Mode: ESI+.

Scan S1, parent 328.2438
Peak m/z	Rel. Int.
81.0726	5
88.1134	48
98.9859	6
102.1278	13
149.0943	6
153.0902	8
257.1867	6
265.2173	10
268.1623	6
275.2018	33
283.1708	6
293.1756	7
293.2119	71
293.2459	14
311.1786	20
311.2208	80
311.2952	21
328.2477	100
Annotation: Small ions: 102.1278 C6H16N+. tR 739 s.

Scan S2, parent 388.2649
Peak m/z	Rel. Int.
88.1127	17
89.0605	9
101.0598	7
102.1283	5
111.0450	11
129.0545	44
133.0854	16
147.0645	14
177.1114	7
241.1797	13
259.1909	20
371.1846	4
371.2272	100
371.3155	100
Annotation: Small ions: 111.0450 C6H7O2+, 102.1283 C6H16N+, 89.0605 C4H9O2+, 88.1127 C5H14N+. tR 792 s.

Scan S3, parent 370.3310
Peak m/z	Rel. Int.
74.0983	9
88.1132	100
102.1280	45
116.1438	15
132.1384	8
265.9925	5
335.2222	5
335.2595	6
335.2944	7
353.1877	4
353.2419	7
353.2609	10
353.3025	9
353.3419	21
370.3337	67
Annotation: Small ions: 132.1384 C7H18NO+, 116.1438 C7H18N+, 102.1280 C6H16N+. tR 798 s.

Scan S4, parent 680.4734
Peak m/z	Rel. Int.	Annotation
495.2655	14	C30H40O4P+
551.3268	19	C34H48O4P+
607.3912	28	C38H56O4P+
663.4526	100	C42H64O4P+
680.4755	27	C42H67NO4P+ precursor
Annotation: Likely Tris(2,4-di-tert-butylphenyl)phosphate, CC(C)(C)c1ccc(OP(=O)(Oc2ccc(C(C)(C)C)cc2C(C)(C)C)Oc2ccc(C(C)(C)C)cc2C(C)(C)C)c(C(C)(C)C)c1 or a close isomer (C42H63O4P, [M+NH4]+). Likely class: Organic phosphoric acids and derivatives. tR 815 s.
Structure candidates for C42H63O4P [M+NH4]+, most likely first: Tris(2,4-di-tert-butylphenyl)phosphate, CC(C)(C)c1ccc(OP(=O)(Oc2ccc(C(C)(C)C)cc2C(C)(C)C)Oc2ccc(C(C)(C)C)cc2C(C)(C)C)c(C(C)(C)C)c1 0.36; tris(3,5-ditert-butylphenyl) phosphate, CC(C)(C)c1cc(OP(=O)(Oc2cc(C(C)(C)C)cc(C(C)(C)C)c2)Oc2cc(C(C)(C)C)cc(C(C)(C)C)c2)cc(C(C)(C)C)c1 0.04; other 0.60

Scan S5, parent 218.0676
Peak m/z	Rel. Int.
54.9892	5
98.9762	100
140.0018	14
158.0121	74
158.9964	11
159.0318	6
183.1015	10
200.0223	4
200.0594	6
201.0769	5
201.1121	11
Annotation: Reads as calcium adduct ion (CaC5H17NO4Na+). tR 840 s.

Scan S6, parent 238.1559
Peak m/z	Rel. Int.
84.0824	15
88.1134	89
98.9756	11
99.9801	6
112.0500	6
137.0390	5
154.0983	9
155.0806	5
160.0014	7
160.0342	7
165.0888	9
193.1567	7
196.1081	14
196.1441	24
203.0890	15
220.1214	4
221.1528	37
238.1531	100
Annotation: Losses from the precursor: C3H6 to 196.1081. Small ions: 112.0500 C4H6N3O+. tR 857 s.

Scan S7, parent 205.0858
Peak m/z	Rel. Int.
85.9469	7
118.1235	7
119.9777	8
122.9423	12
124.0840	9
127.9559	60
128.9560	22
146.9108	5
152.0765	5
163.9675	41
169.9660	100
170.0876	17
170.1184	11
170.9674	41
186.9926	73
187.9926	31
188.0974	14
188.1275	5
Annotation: Small ions: 170.1184 C9H16NO2+. tR 863 s.

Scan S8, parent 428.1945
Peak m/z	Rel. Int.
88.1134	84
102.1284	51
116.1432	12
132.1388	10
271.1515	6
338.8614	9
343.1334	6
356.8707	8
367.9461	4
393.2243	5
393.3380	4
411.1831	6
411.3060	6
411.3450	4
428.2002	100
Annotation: Small ions: 132.1388 C7H18NO+, 116.1432 C7H18N+, 102.1284 C6H16N+. tR 886 s.

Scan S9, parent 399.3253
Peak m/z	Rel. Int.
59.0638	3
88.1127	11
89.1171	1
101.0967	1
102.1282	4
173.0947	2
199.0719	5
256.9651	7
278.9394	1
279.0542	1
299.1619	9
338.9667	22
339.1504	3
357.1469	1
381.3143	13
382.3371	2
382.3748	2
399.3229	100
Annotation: Ion formula probably C27H43O2+. tR 926 s.

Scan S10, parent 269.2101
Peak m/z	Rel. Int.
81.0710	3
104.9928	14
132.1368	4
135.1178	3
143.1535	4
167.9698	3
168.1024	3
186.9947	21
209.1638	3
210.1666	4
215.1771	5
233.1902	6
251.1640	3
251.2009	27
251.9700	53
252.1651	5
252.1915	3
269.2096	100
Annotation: Losses from the precursor: H2O to 251.2009, 2 H2O to 233.1902. tR 936 s.

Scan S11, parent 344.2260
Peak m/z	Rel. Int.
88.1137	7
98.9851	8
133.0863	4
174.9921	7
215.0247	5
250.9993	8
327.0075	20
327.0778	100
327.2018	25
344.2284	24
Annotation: Ion formula probably C14H34NO8+. The call may need more than this one scan. Much of the strong signal is not assigned to this ion. tR 942 s.

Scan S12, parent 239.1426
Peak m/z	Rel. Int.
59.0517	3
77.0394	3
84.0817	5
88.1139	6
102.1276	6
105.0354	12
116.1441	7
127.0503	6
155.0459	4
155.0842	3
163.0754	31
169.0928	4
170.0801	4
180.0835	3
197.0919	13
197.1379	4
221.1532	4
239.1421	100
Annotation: Small ions: 116.1441 C7H18N+, 102.1276 C6H16N+, 77.0394 C6H5+. tR 944 s.

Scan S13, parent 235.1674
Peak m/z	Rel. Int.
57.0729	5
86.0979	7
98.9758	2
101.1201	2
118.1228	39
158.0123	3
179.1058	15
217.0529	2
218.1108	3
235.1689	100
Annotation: Losses from the precursor: C4H8 to 179.1058. tR 964 s.

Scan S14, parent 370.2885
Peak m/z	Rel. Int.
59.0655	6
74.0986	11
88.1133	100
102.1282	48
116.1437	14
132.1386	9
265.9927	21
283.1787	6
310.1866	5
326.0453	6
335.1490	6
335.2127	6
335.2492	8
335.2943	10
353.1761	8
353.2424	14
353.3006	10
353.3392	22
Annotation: Small ions: 132.1386 C7H18NO+, 116.1437 C7H18N+, 102.1282 C6H16N+. tR 994 s.

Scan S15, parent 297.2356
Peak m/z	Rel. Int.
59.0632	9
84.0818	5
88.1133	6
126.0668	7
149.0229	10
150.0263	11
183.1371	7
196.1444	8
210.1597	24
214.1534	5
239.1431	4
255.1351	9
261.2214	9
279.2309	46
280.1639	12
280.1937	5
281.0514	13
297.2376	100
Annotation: Small ions: 84.0818 C5H10N+. tR 998 s.

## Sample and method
Organism: Homo sapiens
Study design: Glioblastoma stem-like cells (GSC 8-11) were transduced with lentiviral shRNA against ACADM (two hairpins) or a scrambled control to see how lipid levels change when ACADM is knocked down. Each sample was split into four replicates for lipidomics.
Genotype: ACADM knockdown (shACADM4)
Strain: GSC 8-11
Material: cultured cells
Study: Metabolomics Workbench ST000819 - GNPS - Looking for changes in lipid levels with knock out of ACADM (shACADM) (part II)
MassIVE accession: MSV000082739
